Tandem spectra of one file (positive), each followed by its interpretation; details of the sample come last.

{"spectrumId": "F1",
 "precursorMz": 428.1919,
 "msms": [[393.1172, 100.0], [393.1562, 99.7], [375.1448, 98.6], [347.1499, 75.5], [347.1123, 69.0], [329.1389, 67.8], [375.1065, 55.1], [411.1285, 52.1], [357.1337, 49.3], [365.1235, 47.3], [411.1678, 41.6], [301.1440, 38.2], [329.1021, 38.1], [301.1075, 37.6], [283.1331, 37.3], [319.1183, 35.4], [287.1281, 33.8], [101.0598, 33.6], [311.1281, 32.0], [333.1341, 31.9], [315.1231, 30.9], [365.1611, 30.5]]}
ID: Likely formula C20H26O9 ([M+NH4]+, ion C20H30NO9+). Estimated probability 0.96. Retention time: 4.2 min.
Fragment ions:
101.0598: C5H9O2+
283.1331: C18H19O3+
287.1281: C17H19O4+
301.1075: C17H17O5+
301.1440: C18H21O4+
311.1281: C19H19O4+
315.1231: C18H19O5+
319.1183: C17H19O6+
329.1021: C18H17O6+ (loss of C2H13NO3)
329.1389: C19H21O5+ (loss of CH9NO4)
333.1341: C18H21O6+ (loss of C2H9NO3)
347.1123: C18H19O7+ (loss of C2H11NO2)
347.1499: C19H23O6+ (loss of CH7NO3)
357.1337: C20H21O6+ (loss of H9NO3)
365.1235: C18H21O8+ (loss of C2H9NO)
365.1611: C19H25O7+ (loss of CH5NO2)
375.1448: C20H23O7+ (loss of 2 H2O + NH3)
393.1562: C20H25O8+ (loss of H2O + NH3)

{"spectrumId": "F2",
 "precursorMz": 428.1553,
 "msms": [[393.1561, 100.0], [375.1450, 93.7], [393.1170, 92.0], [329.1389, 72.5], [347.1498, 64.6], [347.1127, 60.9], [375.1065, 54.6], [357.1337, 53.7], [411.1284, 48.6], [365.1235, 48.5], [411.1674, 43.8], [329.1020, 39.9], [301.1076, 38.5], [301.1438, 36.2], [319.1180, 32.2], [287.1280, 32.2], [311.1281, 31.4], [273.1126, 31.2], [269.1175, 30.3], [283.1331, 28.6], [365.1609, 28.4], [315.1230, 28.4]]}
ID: Likely formula C19H22O10 ([M+NH4]+, ion C19H26NO10+). Estimated probability 0.92. Retention time: 4.1 min.
Fragment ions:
269.1175: C17H17O3+
273.1126: C16H17O4+
283.1331: C18H19O3+
287.1280: C17H19O4+
301.1076: C17H17O5+
301.1438: C18H21O4+
315.1230: C18H19O5+
319.1180: C17H19O6+
329.1020: C18H17O6+ (loss of CH9NO4)
347.1127: C18H19O7+ (loss of CH7NO3)
365.1235: C18H21O8+ (loss of CH5NO2)
375.1065: C19H19O8+ (loss of 2 H2O + NH3)
393.1170: C19H21O9+ (loss of H2O + NH3)
411.1284: C19H23O10+ (loss of NH3)

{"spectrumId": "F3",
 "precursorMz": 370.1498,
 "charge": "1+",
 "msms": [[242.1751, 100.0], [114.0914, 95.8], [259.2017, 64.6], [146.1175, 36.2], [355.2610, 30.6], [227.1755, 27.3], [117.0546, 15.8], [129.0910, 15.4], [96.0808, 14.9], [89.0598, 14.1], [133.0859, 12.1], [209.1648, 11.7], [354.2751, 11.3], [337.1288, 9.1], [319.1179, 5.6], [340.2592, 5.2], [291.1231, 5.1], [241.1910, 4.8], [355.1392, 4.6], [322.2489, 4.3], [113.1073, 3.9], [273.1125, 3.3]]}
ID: Best ion formula, uncertain: C17H24NO8+. This scan alone may not settle the call. Retention time: 4.2 min.

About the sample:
Source given for the study: environmental samples
Mass spectrometer: Q Exactive
Preparation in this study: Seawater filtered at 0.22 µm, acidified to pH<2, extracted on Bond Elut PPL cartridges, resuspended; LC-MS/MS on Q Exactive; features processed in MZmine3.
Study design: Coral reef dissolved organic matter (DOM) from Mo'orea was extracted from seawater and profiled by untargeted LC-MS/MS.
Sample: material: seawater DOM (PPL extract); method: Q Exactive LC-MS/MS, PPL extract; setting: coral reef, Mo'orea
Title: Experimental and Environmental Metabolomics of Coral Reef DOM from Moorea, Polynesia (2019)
